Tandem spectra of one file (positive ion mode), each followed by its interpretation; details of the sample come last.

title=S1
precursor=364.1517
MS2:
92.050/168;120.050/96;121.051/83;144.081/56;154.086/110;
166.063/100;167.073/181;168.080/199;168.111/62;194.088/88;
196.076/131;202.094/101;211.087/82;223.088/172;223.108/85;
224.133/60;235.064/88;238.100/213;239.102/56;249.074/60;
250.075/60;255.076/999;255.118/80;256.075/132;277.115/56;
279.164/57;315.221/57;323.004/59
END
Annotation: Losses from the precursor: C6H10O5 to 202.094. Formula candidates: C17H22N3O6+ 0.12. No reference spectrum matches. Observed at 8.2 min.

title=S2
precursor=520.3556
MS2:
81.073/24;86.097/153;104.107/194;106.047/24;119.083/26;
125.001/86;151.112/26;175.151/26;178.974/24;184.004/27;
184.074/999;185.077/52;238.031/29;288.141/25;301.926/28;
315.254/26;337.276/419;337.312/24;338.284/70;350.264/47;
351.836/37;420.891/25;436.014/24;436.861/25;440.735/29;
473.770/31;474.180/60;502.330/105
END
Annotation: By mass alone: 104.107 C5H14NO+, 86.097 C5H12N+. Formula: undetermined. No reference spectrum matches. Observed at 13.8 min.

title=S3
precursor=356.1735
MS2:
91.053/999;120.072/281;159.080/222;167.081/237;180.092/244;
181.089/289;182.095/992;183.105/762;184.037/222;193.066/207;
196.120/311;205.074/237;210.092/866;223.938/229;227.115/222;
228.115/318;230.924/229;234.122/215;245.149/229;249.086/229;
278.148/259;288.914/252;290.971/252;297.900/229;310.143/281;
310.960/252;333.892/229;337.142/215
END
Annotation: Formula: undetermined. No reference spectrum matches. Observed at 8.3 min.

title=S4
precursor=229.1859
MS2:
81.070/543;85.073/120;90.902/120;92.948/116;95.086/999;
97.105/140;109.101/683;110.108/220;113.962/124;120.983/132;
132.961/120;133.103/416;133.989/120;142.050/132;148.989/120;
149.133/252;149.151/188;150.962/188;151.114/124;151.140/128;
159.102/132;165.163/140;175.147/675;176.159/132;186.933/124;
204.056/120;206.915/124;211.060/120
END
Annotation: Formula: undetermined. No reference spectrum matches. Observed at 11.7 min.

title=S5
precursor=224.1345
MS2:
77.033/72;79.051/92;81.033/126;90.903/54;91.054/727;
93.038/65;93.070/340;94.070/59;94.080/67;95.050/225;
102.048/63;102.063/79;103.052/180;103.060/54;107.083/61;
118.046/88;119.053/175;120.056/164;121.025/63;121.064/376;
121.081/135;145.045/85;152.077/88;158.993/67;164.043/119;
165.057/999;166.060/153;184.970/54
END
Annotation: Formula candidates: C9H22NO3S+ 0.08. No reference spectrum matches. Observed at 9.2 min.

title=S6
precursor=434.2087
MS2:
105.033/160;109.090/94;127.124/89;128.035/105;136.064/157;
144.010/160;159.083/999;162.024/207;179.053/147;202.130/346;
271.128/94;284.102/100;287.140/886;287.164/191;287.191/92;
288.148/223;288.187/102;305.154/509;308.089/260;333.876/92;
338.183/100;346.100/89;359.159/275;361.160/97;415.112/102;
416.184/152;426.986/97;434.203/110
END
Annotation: Losses from the precursor: C6H10O4 to 288.148. By mass alone: 127.124 C7H15N2+. Formula: undetermined. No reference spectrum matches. Observed at 8.7 min.

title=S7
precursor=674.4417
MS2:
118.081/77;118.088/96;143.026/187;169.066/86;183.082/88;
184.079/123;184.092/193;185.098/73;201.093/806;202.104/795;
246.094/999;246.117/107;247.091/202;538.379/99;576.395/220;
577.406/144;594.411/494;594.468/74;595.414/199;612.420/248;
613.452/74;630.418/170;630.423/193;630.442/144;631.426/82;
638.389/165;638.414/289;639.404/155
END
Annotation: Losses from the precursor: H2O + NH3 to 639.404, 2 H2O to 638.414, CO2 to 630.442. By mass alone: 118.088 C5H12NO2+. Formula: undetermined. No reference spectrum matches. Observed at 12.9 min.

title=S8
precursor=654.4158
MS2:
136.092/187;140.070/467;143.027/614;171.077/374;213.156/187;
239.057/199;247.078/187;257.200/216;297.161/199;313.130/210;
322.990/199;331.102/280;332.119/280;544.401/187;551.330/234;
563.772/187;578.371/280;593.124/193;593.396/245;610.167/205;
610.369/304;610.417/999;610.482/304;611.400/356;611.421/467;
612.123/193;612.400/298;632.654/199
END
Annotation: Losses from the precursor: C2H2O to 612.400, HNCO to 611.400, CO2 to 610.417. Formula: undetermined. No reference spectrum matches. Observed at 13.0 min.

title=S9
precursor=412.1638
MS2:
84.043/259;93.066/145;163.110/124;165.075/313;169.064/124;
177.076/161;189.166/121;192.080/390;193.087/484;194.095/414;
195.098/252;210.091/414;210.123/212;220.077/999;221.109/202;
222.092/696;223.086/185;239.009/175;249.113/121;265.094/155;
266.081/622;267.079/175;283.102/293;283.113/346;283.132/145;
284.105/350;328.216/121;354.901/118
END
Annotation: Formula: undetermined. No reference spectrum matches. Observed at 8.3 min.

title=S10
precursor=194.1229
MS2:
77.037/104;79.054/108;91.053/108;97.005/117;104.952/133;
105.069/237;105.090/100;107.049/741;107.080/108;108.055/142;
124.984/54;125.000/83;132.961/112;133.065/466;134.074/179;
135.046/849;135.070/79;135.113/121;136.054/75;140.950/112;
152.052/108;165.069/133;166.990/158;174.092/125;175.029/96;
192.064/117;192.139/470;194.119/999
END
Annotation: By mass alone: 107.080 C3H11N2O2+. Formula: undetermined. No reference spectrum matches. Observed at 9.3 min.

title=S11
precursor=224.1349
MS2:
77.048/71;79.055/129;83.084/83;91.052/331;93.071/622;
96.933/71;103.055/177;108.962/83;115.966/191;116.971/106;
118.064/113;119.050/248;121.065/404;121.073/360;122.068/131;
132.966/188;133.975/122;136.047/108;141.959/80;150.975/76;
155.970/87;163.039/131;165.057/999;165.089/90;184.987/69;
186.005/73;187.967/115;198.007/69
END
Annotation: By mass alone: 83.084 C6H11+. Formula candidates: C9H22NO3S+ 0.11. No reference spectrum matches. Observed at 12.9 min.

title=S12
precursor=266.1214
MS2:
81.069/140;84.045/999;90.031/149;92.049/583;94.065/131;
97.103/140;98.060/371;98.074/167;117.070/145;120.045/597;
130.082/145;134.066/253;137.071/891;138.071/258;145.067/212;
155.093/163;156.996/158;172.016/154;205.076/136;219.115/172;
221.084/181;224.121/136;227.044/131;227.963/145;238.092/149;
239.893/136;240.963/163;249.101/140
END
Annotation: By mass alone: 97.103 C7H13+, 84.045 C4H6NO+. Formula: undetermined. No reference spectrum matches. Observed at 8.1 min.

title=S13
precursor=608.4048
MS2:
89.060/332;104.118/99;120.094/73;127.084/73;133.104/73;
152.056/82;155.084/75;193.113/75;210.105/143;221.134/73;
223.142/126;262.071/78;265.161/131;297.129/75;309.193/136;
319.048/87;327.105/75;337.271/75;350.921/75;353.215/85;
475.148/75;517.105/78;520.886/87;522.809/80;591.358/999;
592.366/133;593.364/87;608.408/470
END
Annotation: By mass alone: 104.118 C4H14N3+, 89.060 C4H9O2+. Formula: undetermined. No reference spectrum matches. Observed at 8.1 min.

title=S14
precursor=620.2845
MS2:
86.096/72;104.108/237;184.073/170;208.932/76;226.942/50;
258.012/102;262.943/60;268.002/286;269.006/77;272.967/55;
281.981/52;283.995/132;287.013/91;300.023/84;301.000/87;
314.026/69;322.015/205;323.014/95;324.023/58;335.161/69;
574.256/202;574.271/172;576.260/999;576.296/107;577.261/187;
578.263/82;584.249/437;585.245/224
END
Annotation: Losses from the precursor: H2O + NH3 to 585.245, CH2O2 to 574.271. By mass alone: 104.108 C5H14NO+, 86.096 C5H12N+. Formula: undetermined. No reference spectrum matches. Observed at 13.6 min.

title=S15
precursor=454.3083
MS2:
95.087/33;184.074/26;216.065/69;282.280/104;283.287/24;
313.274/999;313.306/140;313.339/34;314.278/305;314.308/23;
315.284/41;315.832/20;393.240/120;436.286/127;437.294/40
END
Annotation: Tentative composition C21H44NO9+. This spectrum alone may not be enough to confirm it. Observed at 13.8 min.
Ranked candidates for C21H40O9 [M+NH4]+: CCCCCCCC(=O)OCCOCCOCCOCCOCCOCC(=O)OC: 0.14; CCCCCCCC(=O)OCCOCCOCCOCCOCCOCCC(=O)O: 0.13; something else: 0.73
Peak assignments: 282.280 = C18H36NO+; 313.274 = C19H37O3+; 436.286 = C21H42NO8+

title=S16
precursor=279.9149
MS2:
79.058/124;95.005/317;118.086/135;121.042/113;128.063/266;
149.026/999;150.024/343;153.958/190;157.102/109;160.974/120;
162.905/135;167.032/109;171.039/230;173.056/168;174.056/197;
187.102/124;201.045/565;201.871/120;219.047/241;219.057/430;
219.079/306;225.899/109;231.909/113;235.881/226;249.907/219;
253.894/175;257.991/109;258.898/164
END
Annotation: Losses from the precursor: CH4S to 231.909. Formula: undetermined. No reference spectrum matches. Observed at 13.6 min.

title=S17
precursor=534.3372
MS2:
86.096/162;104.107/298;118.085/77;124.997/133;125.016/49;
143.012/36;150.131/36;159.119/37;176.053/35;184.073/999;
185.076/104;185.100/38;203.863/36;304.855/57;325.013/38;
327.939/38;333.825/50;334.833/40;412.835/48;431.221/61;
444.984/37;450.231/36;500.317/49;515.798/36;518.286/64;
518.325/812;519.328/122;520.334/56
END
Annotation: By mass alone: 118.085 C5H12NO2+, 104.107 C5H14NO+, 86.096 C5H12N+. Formula: undetermined. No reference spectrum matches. Observed at 12.3 min.

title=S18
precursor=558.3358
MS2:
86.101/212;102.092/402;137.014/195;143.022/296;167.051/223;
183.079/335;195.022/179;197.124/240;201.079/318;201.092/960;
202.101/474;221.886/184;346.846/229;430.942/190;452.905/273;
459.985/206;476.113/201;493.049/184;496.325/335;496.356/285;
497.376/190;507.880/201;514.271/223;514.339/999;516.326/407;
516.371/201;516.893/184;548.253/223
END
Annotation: Losses from the precursor: C2H2O to 516.326, CO2 to 514.339. Formula: undetermined. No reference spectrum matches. Observed at 9.1 min.

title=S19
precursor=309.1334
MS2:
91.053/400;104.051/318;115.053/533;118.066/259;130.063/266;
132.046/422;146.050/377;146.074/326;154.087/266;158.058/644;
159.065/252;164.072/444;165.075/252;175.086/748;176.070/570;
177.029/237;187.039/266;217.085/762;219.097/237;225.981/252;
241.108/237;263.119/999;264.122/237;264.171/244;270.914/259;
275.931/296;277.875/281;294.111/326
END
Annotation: Formula: undetermined. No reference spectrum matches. Observed at 7.7 min.
